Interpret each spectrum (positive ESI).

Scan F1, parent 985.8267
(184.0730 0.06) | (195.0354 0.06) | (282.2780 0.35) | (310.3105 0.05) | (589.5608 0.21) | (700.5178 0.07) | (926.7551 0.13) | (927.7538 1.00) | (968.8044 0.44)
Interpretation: Losses from the precursor: NH3 to 968.8044, C3H9N to 926.7551. Formula: undetermined. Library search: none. Observed at 9.1 min.

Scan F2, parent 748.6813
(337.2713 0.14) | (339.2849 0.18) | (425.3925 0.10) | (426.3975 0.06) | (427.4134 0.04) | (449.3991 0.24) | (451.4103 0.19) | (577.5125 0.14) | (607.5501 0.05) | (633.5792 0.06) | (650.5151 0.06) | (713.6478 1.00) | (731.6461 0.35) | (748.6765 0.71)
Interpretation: Losses from the precursor: H2O + NH3 to 713.6478. Formula: undetermined. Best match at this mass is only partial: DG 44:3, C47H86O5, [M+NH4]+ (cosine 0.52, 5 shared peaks). Observed at 9.5 min.

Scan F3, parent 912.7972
(59.0629 0.20) | (339.2887 0.04) C21H39O3+ | (551.4986 0.06) | (575.4937 0.18) C36H65NO4+• | (577.5176 1.00) C37H69O4+ | (599.5015 0.06) C39H67O4+ | (601.5184 0.45) C39H69O4+ | (602.5201 0.08) | (603.5341 0.46) C39H71O4+ | (612.4671 0.08) | (613.4709 0.10) C38H63NO5+• | (614.4825 0.05) C38H64NO5+ | (615.4922 0.15) C38H65NO5+• | (639.4880 0.06) | (873.6898 0.32) | (877.7150 0.10) | (895.7226 0.83)
Interpretation: Tentative composition C58H106NO6+. Observed at 9.9 min.

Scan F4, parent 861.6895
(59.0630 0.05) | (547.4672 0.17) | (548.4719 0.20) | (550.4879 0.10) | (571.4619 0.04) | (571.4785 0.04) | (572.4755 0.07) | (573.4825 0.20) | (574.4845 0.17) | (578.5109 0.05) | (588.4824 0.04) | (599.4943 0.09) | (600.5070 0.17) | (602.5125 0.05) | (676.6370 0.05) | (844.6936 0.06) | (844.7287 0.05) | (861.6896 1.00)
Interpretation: Ion formula C54H94NaO6+; adduct and structure open. This ion alone may not settle the call. Observed at 10.0 min.

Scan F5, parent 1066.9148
(264.2694 0.04) C18H34N+ | (620.5961 0.04) C40H78NO3+ | (630.6163 0.14) C42H80NO2+ | (648.6234 0.16) | (767.6557 0.05) | (793.6698 0.10) | (1048.9060 1.00) C64H122NO9+ loss of H2O | (1049.8998 0.07) C64H121O10+ loss of NH3 | (1066.9131 0.48) C64H124NO10+ (precursor)
Interpretation: [M+H]+ of C64H123NO10; a weak lead is CCCCCCCCCCCC=CC(O)C(COC1OC(CO)C(O)C(O)C1OC(=O)CCCCCCCCCCCCCCC)NC(=O)C(O)CCCCCCCCCCCCCCCCCCCCCCCC or something close to it. A better scan would help confirm this. Estimated probability 0.52. Observed at 10.0 min.

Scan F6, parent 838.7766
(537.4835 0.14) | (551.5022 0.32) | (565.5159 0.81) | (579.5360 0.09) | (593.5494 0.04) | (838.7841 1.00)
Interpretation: Ion formula C52H104NO6+; adduct and structure open. A better scan would help confirm this. Observed at 10.8 min.

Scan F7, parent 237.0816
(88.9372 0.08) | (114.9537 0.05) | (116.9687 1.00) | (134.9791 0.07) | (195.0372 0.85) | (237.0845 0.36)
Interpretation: Probably not a sample metabolite as such: calcium adduct ion, CaC8H21O3S+. Estimated probability 0.93. Observed at 11.0 min.

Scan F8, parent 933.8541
(59.0641 0.11) | (575.5026 0.01) | (603.5316 0.05) | (604.5336 0.06) C38H70NO4+ | (605.5440 0.04) C34H73N2O6+ | (606.5479 0.02) C38H72NO4+ | (617.5487 0.01) | (619.5619 0.02) C35H75N2O6+ | (631.5622 0.03) C36H75N2O6+ | (632.5638 0.04) C40H74NO4+ | (633.5740 0.07) C40H75NO4+• | (634.5809 0.10) C40H76NO4+ | (635.5863 0.02) | (636.5950 0.02) C40H78NO4+ | (660.5883 0.01) | (916.8248 0.01) | (930.8495 0.01) | (933.8547 1.00) C58H113N2O6+ (precursor)
Interpretation: Tentative composition C58H113N2O6+. This ion alone may not settle the call. Estimated probability 0.89. Observed at 11.0 min.

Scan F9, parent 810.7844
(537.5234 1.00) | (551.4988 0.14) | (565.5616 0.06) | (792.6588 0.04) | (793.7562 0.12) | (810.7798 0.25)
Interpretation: Formula: undetermined. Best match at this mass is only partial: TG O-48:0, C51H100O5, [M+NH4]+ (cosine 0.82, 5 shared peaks). Observed at 11.0 min.

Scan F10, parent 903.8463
(601.5138 0.09) | (602.5183 0.15) | (603.5326 0.49) C39H71O4+ | (604.5341 1.00) C38H70NO4+ | (605.5446 0.08) | (606.5485 0.15) C38H72NO4+ | (886.7838 0.07)
Interpretation: Tentative composition C57H111N2O5+. This ion alone may not settle the call. Estimated probability 0.80. Observed at 11.1 min.

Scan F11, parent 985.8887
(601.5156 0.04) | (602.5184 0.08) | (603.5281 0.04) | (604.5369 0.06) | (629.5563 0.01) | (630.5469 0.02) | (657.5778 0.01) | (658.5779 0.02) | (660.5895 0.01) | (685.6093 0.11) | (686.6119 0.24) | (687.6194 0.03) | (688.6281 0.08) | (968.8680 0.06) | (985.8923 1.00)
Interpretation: Tentative composition C63H118NO6+. The selected precursor is its M+1 isotope peak. Estimated probability 0.71. Observed at 11.1 min.

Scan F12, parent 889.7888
(59.0635 0.05) | (296.3310 0.01) C20H42N+ | (575.4992 0.10) C32H67N2O6+ | (576.5020 0.19) C36H66NO4+ | (578.5154 0.01) C36H68NO4+ | (589.5319 0.02) C37H69N2O3+ | (590.4962 0.01) | (590.5203 0.05) C37H68NO4+ | (591.5351 0.02) | (591.5602 0.01) | (592.5327 0.01) C37H70NO4+ | (603.5306 0.13) C34H71N2O6+ | (604.5347 0.25) C38H70NO4+ | (605.5441 0.04) C34H73N2O6+ | (606.5499 0.05) C38H72NO4+ | (631.5618 0.02) C36H75N2O6+ | (632.5708 0.07) | (889.7988 1.00) C55H105N2O6+ (precursor)
Interpretation: Tentative composition C55H105N2O6+. This ion alone may not settle the call. Estimated probability 0.51. Observed at 11.2 min.

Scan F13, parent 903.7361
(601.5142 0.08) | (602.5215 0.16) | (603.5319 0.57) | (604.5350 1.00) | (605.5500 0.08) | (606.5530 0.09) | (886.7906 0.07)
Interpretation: Ion formula C57H100NaO6+; adduct and structure open. This ion alone may not settle the call. Observed at 11.5 min.

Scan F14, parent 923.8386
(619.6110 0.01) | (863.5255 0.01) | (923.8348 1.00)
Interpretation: Ion formula C59H112NaO5+; adduct and structure open. This ion alone may not settle the call. Observed at 11.6 min.

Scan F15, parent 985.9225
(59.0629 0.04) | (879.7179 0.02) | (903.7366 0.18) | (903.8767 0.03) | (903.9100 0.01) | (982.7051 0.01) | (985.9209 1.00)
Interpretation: Tentative composition C63H121N2O5+. This ion alone may not settle the call. Observed at 11.6 min.

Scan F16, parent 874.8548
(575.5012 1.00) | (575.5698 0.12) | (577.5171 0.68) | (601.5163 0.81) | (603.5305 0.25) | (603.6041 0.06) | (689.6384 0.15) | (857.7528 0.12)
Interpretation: Tentative composition C57H112NO4+. This ion alone may not settle the call. Observed at 11.6 min.

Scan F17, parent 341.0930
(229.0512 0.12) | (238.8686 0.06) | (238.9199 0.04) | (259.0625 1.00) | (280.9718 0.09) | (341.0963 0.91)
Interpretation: Candidate ion formulas, none certain: C18H17N2O3S+, score 0.18. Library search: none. Observed at 11.9 min.

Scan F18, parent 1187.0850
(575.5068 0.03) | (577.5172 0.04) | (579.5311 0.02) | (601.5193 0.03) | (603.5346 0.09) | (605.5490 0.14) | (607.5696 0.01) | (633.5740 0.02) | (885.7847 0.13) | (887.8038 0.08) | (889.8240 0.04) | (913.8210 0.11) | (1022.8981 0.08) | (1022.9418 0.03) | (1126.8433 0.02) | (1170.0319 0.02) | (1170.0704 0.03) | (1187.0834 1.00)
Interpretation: Tentative composition C75H144NO8+. Observed at 12.0 min.

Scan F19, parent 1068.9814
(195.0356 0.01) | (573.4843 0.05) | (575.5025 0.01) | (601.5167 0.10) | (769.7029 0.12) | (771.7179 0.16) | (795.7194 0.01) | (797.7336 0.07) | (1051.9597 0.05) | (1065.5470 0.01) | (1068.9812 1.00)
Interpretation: Losses from the precursor: NH3 to 1051.9597. Formula: undetermined. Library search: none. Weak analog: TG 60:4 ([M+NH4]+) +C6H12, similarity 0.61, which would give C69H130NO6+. Observed at 12.1 min.

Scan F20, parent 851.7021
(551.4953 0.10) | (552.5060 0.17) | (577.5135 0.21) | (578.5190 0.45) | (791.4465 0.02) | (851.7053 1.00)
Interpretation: Tentative composition C53H96NaO6+. This ion alone may not settle the call. Observed at 13.2 min.

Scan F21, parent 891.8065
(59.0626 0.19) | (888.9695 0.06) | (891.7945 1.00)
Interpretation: Ion formula C55H107N2O6+; adduct and structure open. This ion alone may not settle the call. Observed at 14.0 min.

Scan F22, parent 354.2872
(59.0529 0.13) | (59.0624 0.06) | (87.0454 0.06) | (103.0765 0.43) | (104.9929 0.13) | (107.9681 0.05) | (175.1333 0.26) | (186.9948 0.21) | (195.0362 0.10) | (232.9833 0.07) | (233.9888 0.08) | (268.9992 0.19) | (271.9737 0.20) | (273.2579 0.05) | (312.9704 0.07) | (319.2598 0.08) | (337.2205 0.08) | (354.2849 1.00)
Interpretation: Small ions: 103.0765 C5H11O2+, 87.0454 C4H7O2+. Formula: undetermined. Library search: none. Observed at 14.5 min.

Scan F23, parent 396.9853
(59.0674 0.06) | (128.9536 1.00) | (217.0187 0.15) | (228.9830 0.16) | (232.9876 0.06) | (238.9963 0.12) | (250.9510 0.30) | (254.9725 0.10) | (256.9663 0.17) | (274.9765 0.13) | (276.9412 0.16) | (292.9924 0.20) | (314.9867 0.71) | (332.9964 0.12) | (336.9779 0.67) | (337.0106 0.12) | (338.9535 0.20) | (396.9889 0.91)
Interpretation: Likely inorganic or metal-containing ion. Estimated probability 0.80. Observed at 15.2 min.

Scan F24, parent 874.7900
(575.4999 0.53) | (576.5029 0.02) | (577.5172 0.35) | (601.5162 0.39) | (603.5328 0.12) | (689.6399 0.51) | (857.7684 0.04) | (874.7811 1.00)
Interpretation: Ion formula C55H104NO6+; adduct and structure open. Observed at 17.1 min.

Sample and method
Source: Mus musculus
Sample metadata: method: positive ion mode; health: diabetic; genotype: db/db diabetic; material: Sciatic Nerve
Title: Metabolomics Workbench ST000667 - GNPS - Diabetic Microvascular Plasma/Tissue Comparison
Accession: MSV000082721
